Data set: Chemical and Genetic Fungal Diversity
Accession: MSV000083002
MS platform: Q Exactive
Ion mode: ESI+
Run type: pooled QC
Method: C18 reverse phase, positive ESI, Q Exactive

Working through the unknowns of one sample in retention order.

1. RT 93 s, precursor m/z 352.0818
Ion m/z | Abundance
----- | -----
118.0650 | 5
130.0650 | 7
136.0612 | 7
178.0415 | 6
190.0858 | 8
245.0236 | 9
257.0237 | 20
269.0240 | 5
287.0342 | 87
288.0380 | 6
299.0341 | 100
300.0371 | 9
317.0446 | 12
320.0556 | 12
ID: Neutral losses: CH4O to 320.0556, H2O + NH3 to 317.0446. Fragments: 299.0341 C13H13Cl2N2O2+, 287.0342 C12H13Cl2N2O2+, 257.0237 C11H11Cl2N2O+. Tentatively CC(=O)Nc1ccc(C(O)C(CO)NC(=O)C(Cl)Cl)cc1 (C13H16Cl2N2O4, [M+NH4]+). Confidence 0.67.
Chance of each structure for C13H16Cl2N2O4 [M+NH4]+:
CC(=O)Nc1ccc(C(O)C(CO)NC(=O)C(Cl)Cl)cc1 (67%)
CC(=O)Nc1cccc(C(O)C(CO)NC(=O)C(Cl)Cl)c1 (in silico) (3%)
none of these (30%)

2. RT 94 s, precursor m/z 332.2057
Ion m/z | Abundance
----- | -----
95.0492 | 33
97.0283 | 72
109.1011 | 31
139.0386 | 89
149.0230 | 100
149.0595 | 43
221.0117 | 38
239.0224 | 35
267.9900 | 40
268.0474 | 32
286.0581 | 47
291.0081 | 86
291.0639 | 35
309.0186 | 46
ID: C16H30NO6+; most likely C16H26O6 as [M+NH4]+. No structure assigned. This scan alone may not settle the call. Confidence 0.72.

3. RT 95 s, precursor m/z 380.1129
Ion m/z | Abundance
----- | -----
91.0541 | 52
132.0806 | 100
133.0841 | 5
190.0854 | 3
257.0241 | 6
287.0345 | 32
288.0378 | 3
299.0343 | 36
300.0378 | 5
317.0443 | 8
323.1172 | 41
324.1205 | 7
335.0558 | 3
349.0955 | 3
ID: Fragments with one fitting formula: 132.0806 C9H10N+, 91.0541 C7H7+. Commonly read as 91.0541 (benzyl or tropylium), though other structures fit. Tentative formulas, best first: C16H23NNaO6S+ 0.12.

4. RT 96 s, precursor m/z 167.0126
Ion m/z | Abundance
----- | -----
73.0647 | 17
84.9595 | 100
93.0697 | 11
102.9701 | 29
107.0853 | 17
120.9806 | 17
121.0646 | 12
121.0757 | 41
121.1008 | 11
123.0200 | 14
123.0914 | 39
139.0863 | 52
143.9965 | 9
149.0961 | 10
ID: Likely inorganic or metal-containing ion. This scan alone may not settle the call. Confidence 0.78.

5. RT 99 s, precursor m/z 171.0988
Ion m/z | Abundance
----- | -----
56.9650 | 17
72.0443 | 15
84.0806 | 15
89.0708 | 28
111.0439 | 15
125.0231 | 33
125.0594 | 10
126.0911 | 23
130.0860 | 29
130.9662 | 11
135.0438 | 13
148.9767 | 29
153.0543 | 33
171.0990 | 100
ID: Fragments with one fitting formula: 130.0860 C6H12NO2+, 126.0911 C7H12NO+, 125.0594 C7H9O2+, 111.0439 C6H7O2+.

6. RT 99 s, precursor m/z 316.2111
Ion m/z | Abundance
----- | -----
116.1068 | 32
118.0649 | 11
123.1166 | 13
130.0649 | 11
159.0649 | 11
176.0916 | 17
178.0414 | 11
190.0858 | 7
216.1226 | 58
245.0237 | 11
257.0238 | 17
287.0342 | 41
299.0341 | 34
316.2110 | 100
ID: Tentatively COC(=O)CCC(=O)OCCN1C(C)(C)CC(O)CC1(C)C or a related isomer (C16H29NO5, [M+H]+). Confidence 0.50.
Chance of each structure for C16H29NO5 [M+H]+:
COC(=O)CCC(=O)OCCN1C(C)(C)CC(O)CC1(C)C (28%)
C=C(CC(=O)OC)OOCCN1C(C)(C)CC(O)CC1(C)C (12%)
COC(=O)CCC(=O)OCCN1C(C)(C)CCC(O)C1(C)C (5%)
none of these (55%)

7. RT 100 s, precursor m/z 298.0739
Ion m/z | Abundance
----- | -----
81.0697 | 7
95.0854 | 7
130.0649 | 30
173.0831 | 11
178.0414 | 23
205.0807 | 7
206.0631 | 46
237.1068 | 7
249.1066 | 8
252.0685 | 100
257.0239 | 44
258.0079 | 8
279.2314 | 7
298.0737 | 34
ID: Neutral losses: CH2O2 to 252.0685. Assigned ions: 252.0685 C12H14NO3S+, 206.0631 C11H12NOS+, 130.0649 C9H8N+, 95.0854 C7H11+, 81.0697 C6H9+. C13H16NO5S+; most likely C13H15NO5S as [M+H]+. No structure assigned. Confidence 0.74.

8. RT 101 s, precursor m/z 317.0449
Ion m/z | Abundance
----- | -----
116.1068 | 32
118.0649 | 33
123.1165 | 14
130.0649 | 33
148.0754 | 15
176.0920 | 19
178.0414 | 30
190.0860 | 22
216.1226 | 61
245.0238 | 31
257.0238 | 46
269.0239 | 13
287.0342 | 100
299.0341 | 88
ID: Neutral losses: H2O to 299.0341, CH2O to 287.0342, C2H4O2 to 257.0238. C13H15Cl2N2O3+; most likely C13H14Cl2N2O3 as [M+H]+. No structure assigned. Confidence 0.86.
